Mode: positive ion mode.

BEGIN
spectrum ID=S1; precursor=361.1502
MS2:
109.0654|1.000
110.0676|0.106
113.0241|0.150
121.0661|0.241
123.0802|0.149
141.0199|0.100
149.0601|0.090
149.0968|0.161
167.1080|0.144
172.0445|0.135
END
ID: Fragments with one fitting formula: 149.0968 C10H13O+, 113.0241 C5H5O3+, 109.0654 C7H9O+. No confident formula. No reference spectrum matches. RT = 2.5 min

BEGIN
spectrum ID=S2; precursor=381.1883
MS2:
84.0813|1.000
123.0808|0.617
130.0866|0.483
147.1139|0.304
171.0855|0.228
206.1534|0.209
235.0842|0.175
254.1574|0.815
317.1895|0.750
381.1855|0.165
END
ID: Fragments with one fitting formula: 130.0866 C6H12NO2+, 123.0808 C8H11O+, 84.0813 C5H10N+. Commonly read as 84.0813 (lysine or pipecolate immonium), though other structures fit. Candidate ion formulas, none certain: C16H33N2O4S2+ (score 0.16, explains 73%). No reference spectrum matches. RT = 2.5 min

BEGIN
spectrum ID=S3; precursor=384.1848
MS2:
143.0857|0.240 <C11H11+>
157.1020|0.351 <C12H13+>
197.1331|0.262 <C15H17+>
199.1488|1.000 <C15H19+>
213.1647|0.375 <C16H21+>
251.1802|0.643
268.2067|0.325
269.1912|0.404
286.2173|0.674 <C19H28NO+ loss of H2O4S>
384.1843|0.548 <C19H30NO5S+ precursor>
END
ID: Likely formula C19H29NO5S ([M+H]+, ion C19H30NO5S+). Class: Steroids and steroid derivatives. RT = 2.7 min

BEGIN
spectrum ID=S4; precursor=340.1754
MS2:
85.0279|1.000 <C4H5O2+>
105.0708|0.266 <C8H9+>
114.0665|0.165
119.0511|0.157
133.0642|0.663
144.1028|0.200 <C7H14NO2+>
161.0598|0.213 <C10H9O2+>
164.0714|0.247 <C9H10NO2+>
191.0837|0.272
340.1725|0.281 <C17H26NO6+ precursor>
END
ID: Ion formula C17H26NO6+; adduct and structure open. A better scan would help confirm this. RT = 2.8 min

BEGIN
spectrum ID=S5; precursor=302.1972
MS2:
81.0706|1.000 <C6H9+>
85.0290|0.321 <C4H5O2+>
99.0809|0.937 <C6H11O+>
113.0233|0.163 <C5H5O3+>
132.0814|0.107 <C9H10N+>
141.0190|0.385 <C6H5O4+>
144.1024|0.237 <C7H14NO2+>
159.0922|0.311
243.1232|0.181 <C12H19O5+ loss of C3H9N>
302.1974|0.948 <C15H28NO5+ precursor>
END
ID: Best ion formula, uncertain: C15H28NO5+. RT = 2.8 min

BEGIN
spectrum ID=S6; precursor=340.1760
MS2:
85.0294|1.000 <C4H5O2+>
105.0699|0.644 <C8H9+>
113.0608|0.172 <C6H9O2+>
119.0495|0.175 <C8H7O+>
133.0650|0.959 <C9H9O+>
134.0685|0.114
144.1028|0.166 <C7H14NO2+>
151.0767|0.178 <C9H11O2+>
161.0601|0.372 <C10H9O2+>
340.1755|0.350 <C17H26NO6+ precursor>
END
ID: Tentatively the lipid CAR 10:4;O2 (C17H25NO6, [M+H]+). RT = 2.9 min

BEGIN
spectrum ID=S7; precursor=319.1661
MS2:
85.0290|0.269 <C4H5O2+>
130.0656|1.000 <C9H8N+>
131.0689|0.102
144.1022|0.056 <C7H14NO2+>
176.0712|0.124 <C10H10NO2+>
260.0920|0.037
319.1656|0.098 <C17H23N2O4+ precursor>
END
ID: [M+H]+ of C17H22N2O4; best candidate, uncertain: C[N+](C)(C)CC(CC(=O)[O-])OC(=O)Cc1c[nH]c2ccccc12. RT = 3.0 min.
Structure candidates for C17H22N2O4 [M+H]+, most likely first: C[N+](C)(C)CC(CC(=O)[O-])OC(=O)Cc1c[nH]c2ccccc12 0.64; not listed 0.36

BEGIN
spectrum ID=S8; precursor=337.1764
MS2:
85.0294|0.262 <C4H5O2+>
130.0653|0.247 <C9H8N+>
133.0426|0.347
133.0656|0.104 <C9H9O+>
135.0445|0.122 <C8H7O2+>
144.1031|0.102 <C7H14NO2+>
148.0756|1.000 <C9H10NO+>
149.0782|0.105
176.0720|0.308 <C10H10NO2+>
337.1723|0.223
END
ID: Best ion formula, uncertain: C17H25N2O5+. RT = 3.0 min.
Structure candidates for C17H24N2O5 [M+H]+, most likely first: C[N+](C)(C)CC(CC(=O)[O-])OC(=O)CCC(=O)Nc1ccccc1 (in silico) 0.14; not listed 0.86

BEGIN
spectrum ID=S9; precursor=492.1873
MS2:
107.0494|0.540 <C7H7O+>
133.0654|1.000 <C9H9O+>
149.0607|0.188 <C9H9O2+>
263.1075|0.550 <C18H15O2+>
281.1176|0.790 <C18H17O3+>
282.1210|0.160
299.1279|0.566 <C18H19O4+>
300.1328|0.118
394.3129|0.170
412.3227|0.300
END
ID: [M+NH4]+ of C24H26O10; a weak lead is Enterolactone 3''-glucuronide, O=C1OCC(Cc2cccc(OC3OC(C(=O)O)C(O)C(O)C3O)c2)C1Cc1cccc(O)c1 or something close to it. RT = 3.8 min.
Structure candidates for C24H26O10 [M+NH4]+, most likely first: Enterolactone 3''-glucuronide, O=C1OCC(Cc2cccc(OC3OC(C(=O)O)C(O)C(O)C3O)c2)C1Cc1cccc(O)c1 0.26; Enterolactone 3'-glucuronide, O=C1OCC(Cc2cccc(O)c2)C1Cc1cccc(OC2OC(C(=O)O)C(O)C(O)C2O)c1 0.24; not listed 0.50

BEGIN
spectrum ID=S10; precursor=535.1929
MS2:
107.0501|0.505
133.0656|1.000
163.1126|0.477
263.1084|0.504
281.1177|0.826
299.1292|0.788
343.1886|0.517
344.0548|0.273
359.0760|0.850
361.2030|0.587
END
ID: Fragments with one fitting formula: 163.1126 C11H15O+, 107.0501 C7H7O+. No confident formula. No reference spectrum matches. RT = 3.8 min

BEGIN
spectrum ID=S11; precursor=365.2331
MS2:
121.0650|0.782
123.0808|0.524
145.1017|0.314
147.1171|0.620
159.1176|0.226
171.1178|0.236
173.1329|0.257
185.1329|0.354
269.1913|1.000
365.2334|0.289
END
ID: Fragments with one fitting formula: 173.1329 C13H17+, 171.1178 C13H15+, 159.1176 C12H15+, 147.1171 C11H15+, 145.1017 C11H13+, 123.0808 C8H11O+, 121.0650 C8H9O+. No confident formula. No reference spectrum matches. RT = 3.8 min

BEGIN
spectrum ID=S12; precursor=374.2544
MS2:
85.0289|0.181 <C4H5O2+>
107.0854|0.162 <C8H11+>
127.1127|0.329 <C8H15O+>
135.1172|0.702 <C10H15+>
144.1033|0.193
153.1280|0.426 <C10H17O+>
171.1388|0.163 <C10H19O2+>
175.1106|0.151
297.1710|0.203 <C16H25O5+ loss of C3H11NO>
374.2532|1.000 <C19H36NO6+ precursor>
END
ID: Best ion formula, uncertain: C19H36NO6+. RT = 3.9 min

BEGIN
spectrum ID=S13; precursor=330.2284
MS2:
67.0551|0.081 <C5H7+>
81.0704|0.025
85.0292|0.058 <C4H5O2+>
109.1016|1.000 <C8H13+>
110.1051|0.088
127.1123|0.287 <C8H15O+>
144.1025|0.102 <C7H14NO2+>
145.0499|0.023
271.1542|0.045 <C14H23O5+ loss of C3H9N>
330.2278|0.326 <C17H32NO5+ precursor>
END
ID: Likely formula C17H31NO5 ([M+H]+, ion C17H32NO5+). RT = 3.9 min

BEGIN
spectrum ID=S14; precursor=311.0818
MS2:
85.0291|0.116 <C4H5O2+>
92.0501|0.219 <C6H6N+>
108.0447|0.478 <C6H6NO+>
154.0617|0.116 <C6H8N3O2+>
156.0117|0.384 <C6H6NO2S+>
156.0772|1.000 <C6H10N3O2+>
167.1066|0.078 <C10H15O2+>
173.0589|0.111 <C9H7N3O+•>
245.1038|0.121 <C12H13N4O2+ loss of H2O2S>
311.0812|0.156 <C12H15N4O4S+ precursor>
END
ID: [M+H]+ of C12H14N4O4S, probably Sulfadimethoxine, COc1cc(NS(=O)(=O)c2ccc(N)cc2)nc(OC)n1. RT = 3.9 min.
Structure candidates for C12H14N4O4S [M+H]+, most likely first: Sulfadimethoxine, COc1cc(NS(=O)(=O)c2ccc(N)cc2)nc(OC)n1 0.78; sulphamoprine, COc1cc(OC)nc(NS(=O)(=O)c2ccc(N)cc2)n1 0.09; Sulfadoxine, COc1ncnc(NS(=O)(=O)c2ccc(N)cc2)c1OC 0.05; not listed 0.08

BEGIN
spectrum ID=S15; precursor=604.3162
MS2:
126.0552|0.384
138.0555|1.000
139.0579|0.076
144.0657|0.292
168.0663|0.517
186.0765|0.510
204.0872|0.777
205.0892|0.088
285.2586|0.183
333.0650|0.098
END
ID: Fragments with one fitting formula: 168.0663 C8H10NO3+, 144.0657 C6H10NO3+, 138.0555 C7H8NO2+, 126.0552 C6H8NO2+. Candidate ion formulas, none certain: C29H50NO10S+ (score 0.43, explains 86%). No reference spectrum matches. RT = 3.9 min

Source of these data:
Source: Homo sapiens
Acquired on: maXis
Preparation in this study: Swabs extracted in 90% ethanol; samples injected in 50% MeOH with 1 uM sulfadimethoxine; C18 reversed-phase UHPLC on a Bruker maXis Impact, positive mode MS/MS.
Sample metadata: clinical group: pregnant; material: urine; treatment: before probiotic supplement; method: C18 RP-UHPLC, positive, Bruker maXis Impact
Data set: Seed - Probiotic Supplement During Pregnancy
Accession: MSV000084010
